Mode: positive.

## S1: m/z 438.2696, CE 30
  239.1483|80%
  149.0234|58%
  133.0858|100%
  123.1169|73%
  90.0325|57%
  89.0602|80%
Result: Tentative composition C20H40NO9+. This ion alone may not settle the call. The spectrum may be mixed. Observed at 286 s.
Peaks:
89.0602 C4H9O2+
123.1169 C9H15+
133.0858 C6H13O3+
149.0234 C8H5O3+
239.1483 C10H23O6+

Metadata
Organism: Caenorhabditis elegans
Instrument: Thermo Orbitrap ID-X Tribrid
Sample metadata: genotype: osm-8(dr170) mutant; material: whole worms (day 1 adults); medium: NGM plates with OP50, 51 mM NaCl; time: day 1 adult; method: positive mode lipidomics, C18; sample source: C.Elegans tissue
Data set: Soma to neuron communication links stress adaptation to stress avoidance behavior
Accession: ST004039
